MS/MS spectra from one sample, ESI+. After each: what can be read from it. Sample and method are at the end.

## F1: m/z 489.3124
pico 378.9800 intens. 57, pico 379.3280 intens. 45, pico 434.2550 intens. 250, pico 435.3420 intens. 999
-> Composition C29H46O4P+; not identified further. This scan alone may not settle the call. Some main peaks are unassigned, so the spectrum may be mixed. It comes off at 20.5 min.

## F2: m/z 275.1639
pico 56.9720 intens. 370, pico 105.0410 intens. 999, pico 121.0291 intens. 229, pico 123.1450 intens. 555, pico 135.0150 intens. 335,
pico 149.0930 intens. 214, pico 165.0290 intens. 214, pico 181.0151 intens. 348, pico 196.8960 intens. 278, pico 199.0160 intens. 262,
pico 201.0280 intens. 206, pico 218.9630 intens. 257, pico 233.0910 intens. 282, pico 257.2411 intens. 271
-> Formula: undetermined. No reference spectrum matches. It comes off at 20.5 min.

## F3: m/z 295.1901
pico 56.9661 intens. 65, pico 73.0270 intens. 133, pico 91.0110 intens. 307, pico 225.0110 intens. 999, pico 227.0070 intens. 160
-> Tentative composition C17H27O4+. Possibly formed in the source. Some main peaks are unassigned, so the spectrum may be mixed. It comes off at 20.4 min.

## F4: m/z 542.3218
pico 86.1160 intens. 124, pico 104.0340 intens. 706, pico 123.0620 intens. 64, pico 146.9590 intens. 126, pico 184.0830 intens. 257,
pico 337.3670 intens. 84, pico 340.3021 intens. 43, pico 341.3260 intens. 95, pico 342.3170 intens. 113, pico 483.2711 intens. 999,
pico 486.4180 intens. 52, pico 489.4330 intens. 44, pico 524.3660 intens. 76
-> Probably LPC 18:2, C26H50NO7P, as [M+Na]+. This ion alone may not settle the call. Estimated probability 0.77. It comes off at 20.5 min.
Peak formulas, by exact mass: m/z 104.0340 C3H6NO3+

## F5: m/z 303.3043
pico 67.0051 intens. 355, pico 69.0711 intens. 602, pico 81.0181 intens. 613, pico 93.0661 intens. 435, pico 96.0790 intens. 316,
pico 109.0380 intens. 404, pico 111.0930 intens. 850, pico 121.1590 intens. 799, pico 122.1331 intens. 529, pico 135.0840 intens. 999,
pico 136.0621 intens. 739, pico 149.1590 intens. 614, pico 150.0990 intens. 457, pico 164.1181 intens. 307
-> Composition C22H39+; not identified further. This scan alone may not settle the call. Some main peaks are unassigned, so the spectrum may be mixed. It comes off at 20.4 min.

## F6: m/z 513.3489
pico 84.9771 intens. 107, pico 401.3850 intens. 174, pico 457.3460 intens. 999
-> Tentative composition C32H50O3P+. This scan alone may not settle the call. Some main peaks are unassigned, so the spectrum may be mixed. It comes off at 20.5 min.

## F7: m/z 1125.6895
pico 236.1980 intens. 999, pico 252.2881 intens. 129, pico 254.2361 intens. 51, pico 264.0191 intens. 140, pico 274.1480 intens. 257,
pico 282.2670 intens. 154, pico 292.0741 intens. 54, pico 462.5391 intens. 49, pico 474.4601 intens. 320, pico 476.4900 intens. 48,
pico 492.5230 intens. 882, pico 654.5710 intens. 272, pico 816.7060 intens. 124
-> Composition C55H101N2O21+; not identified further. This scan alone may not settle the call. It comes off at 20.6 min.

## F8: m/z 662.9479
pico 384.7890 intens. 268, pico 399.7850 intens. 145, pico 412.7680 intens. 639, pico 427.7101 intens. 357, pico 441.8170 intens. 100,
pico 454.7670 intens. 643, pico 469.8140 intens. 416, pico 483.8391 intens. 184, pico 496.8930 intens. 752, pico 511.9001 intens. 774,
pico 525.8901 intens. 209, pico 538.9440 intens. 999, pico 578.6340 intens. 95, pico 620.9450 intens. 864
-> Reads as inorganic or metal-containing ion. Estimated probability 0.65. It comes off at 20.6 min.

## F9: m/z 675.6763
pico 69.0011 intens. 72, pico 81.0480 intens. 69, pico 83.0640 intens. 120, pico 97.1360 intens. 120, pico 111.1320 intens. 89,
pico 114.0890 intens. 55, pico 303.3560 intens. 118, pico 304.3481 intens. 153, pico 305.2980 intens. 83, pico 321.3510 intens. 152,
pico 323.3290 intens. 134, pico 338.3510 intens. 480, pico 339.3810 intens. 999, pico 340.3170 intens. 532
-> Composition C44H87N2O2+; not identified further. This scan alone may not settle the call. Some main peaks are unassigned, so the spectrum may be mixed. It comes off at 20.4 min.

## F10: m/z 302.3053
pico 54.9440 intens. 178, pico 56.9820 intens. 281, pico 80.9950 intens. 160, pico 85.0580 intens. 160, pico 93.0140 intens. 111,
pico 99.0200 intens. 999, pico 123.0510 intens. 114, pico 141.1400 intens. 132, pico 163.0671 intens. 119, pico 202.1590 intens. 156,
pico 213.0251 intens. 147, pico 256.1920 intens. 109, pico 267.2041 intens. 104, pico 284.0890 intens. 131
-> Tentative composition C18H40NO2+. Some main peaks are unassigned, so the spectrum may be mixed. It comes off at 20.6 min.

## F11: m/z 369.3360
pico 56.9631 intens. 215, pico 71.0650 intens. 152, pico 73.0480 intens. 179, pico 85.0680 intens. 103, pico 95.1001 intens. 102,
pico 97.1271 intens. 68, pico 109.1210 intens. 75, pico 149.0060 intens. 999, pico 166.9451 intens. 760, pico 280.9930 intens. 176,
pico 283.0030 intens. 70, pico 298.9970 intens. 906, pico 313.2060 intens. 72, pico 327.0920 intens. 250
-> Composition C23H45O3+; not identified further. This scan alone may not settle the call. Some main peaks are unassigned, so the spectrum may be mixed. It comes off at 20.5 min.

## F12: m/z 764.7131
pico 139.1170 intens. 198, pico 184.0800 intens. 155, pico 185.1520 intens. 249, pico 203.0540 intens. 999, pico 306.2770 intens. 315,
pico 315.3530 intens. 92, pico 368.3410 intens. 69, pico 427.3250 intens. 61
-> Tentative composition C48H94NO5+. Some main peaks are unassigned, so the spectrum may be mixed. It comes off at 20.4 min.

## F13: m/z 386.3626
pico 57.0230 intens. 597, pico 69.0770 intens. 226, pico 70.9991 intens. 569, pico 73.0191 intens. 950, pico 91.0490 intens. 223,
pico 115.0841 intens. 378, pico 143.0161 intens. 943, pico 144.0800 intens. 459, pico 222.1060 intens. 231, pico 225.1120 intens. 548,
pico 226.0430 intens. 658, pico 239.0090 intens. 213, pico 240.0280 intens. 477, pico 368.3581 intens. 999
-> Tentative composition C23H48NO3+. Some main peaks are unassigned, so the spectrum may be mixed. It comes off at 20.5 min.

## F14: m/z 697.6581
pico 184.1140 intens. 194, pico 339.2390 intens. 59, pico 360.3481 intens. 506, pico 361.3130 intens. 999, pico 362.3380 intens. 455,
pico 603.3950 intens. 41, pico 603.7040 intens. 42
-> Composition C44H86N2NaO2+; not identified further. This ion alone may not settle the call. It comes off at 20.4 min.

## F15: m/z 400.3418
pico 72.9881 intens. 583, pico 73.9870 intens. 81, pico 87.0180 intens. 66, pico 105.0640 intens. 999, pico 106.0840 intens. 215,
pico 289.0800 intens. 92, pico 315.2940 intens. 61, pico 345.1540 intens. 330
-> Tentative composition C23H46NO4+. Some main peaks are unassigned, so the spectrum may be mixed. It comes off at 20.5 min.

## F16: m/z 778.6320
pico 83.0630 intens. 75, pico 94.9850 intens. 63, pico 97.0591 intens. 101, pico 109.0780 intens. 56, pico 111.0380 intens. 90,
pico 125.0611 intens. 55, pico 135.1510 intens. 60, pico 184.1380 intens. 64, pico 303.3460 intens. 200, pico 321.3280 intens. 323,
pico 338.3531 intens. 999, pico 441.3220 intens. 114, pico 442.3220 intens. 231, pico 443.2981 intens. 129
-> A weak lead: PA 40:0, C43H85O8P, [M+NH4]+. Estimated probability 0.57. It comes off at 20.4 min.

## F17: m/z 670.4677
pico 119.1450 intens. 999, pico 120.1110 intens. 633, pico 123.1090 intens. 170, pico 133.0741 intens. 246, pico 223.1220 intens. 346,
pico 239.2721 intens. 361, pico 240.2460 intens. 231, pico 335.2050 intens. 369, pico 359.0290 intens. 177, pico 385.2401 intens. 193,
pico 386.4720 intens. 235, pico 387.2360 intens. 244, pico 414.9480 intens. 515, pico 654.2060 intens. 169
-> Tentative composition C40H64NO7+. This scan alone may not settle the call. Some main peaks are unassigned, so the spectrum may be mixed. It comes off at 20.4 min.

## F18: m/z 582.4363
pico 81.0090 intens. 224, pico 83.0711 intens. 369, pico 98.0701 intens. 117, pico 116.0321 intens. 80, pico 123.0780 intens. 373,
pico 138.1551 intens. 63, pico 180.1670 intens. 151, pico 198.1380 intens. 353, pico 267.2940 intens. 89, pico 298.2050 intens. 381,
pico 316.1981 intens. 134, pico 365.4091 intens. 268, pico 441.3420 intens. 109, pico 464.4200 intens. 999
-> Tentative composition C33H60NO7+. This scan alone may not settle the call. It comes off at 20.5 min.

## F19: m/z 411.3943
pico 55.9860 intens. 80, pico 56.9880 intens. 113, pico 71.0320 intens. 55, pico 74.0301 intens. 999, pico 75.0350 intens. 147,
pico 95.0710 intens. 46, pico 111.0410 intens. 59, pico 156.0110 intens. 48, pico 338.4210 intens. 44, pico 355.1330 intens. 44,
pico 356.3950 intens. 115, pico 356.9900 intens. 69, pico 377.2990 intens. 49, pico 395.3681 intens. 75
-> Tentative composition C25H51N2O2+. This scan alone may not settle the call. Some main peaks are unassigned, so the spectrum may be mixed. It comes off at 20.5 min.

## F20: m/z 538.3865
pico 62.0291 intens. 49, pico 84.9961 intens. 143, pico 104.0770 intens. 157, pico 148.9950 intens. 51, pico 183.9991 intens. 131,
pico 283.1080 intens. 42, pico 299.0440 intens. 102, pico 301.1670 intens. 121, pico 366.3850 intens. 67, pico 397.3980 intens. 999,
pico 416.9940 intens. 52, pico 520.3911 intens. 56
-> Tentative composition C27H57NO7P+. It comes off at 20.5 min.

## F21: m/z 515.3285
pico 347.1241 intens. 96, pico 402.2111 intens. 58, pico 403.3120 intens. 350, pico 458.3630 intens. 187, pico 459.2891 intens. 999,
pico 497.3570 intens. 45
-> Tentative composition C31H48O4P+. This scan alone may not settle the call. Some main peaks are unassigned, so the spectrum may be mixed. It comes off at 20.5 min.

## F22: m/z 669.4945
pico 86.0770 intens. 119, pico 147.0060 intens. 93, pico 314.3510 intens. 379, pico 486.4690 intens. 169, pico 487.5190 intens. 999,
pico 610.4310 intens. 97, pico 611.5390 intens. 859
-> Tentative composition C35H71N2NaO6P+. This scan alone may not settle the call. Some main peaks are unassigned, so the spectrum may be mixed. It comes off at 20.5 min.

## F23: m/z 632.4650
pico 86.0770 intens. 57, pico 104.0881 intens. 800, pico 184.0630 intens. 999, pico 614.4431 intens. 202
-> Tentative composition C34H67NO7P+. This ion alone may not settle the call. It comes off at 20.4 min.

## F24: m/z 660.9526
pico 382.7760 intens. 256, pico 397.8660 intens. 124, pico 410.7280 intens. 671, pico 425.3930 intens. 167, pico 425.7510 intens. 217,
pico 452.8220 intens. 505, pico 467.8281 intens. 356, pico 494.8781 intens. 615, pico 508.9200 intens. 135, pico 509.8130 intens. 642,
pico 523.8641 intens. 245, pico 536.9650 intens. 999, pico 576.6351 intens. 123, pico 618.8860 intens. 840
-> Reads as inorganic or metal-containing ion. Estimated probability 0.65. It comes off at 20.5 min.

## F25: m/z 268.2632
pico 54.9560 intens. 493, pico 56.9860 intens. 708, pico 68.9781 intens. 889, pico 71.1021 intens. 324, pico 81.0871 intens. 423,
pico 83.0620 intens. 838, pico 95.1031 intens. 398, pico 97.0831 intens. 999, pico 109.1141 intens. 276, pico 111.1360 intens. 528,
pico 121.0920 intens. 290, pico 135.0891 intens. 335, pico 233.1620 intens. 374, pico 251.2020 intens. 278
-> Composition C17H34NO+; not identified further. This scan alone may not settle the call. Some main peaks are unassigned, so the spectrum may be mixed. It comes off at 20.4 min.

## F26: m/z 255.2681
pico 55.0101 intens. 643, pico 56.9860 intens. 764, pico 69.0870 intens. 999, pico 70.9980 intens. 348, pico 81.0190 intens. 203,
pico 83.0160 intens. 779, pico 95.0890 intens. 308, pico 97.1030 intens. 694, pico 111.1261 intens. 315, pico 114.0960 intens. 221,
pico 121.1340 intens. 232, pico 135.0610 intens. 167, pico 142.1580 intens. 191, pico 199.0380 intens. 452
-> Composition C17H35O+; not identified further. This scan alone may not settle the call. Some main peaks are unassigned, so the spectrum may be mixed. It comes off at 20.4 min.

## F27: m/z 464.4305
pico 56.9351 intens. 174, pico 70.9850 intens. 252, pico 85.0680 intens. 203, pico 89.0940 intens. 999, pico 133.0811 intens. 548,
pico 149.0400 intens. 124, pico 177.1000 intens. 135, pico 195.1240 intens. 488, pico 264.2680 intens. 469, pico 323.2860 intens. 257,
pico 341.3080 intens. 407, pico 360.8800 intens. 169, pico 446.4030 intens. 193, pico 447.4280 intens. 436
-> Composition C26H58NO5+; not identified further. This scan alone may not settle the call. Some main peaks are unassigned, so the spectrum may be mixed. It comes off at 20.5 min.

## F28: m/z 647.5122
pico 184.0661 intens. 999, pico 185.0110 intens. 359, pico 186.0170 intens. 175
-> Tentative composition C35H72N2O6P+. It comes off at 20.5 min.

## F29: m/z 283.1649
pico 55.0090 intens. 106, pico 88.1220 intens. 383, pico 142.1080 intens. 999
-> Tentative composition C14H23N2O4+. This scan alone may not settle the call. Some main peaks are unassigned, so the spectrum may be mixed. It comes off at 20.4 min.

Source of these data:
Sample origin: Homo sapiens
MS platform: Orbitrap Eclipse
Method: MS/MS in quadrupole linear ion trap
Material: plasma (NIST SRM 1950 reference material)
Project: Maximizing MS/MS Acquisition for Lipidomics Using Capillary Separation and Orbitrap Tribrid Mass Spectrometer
Tags: lipidomics, nanoLC, tribrid instrument
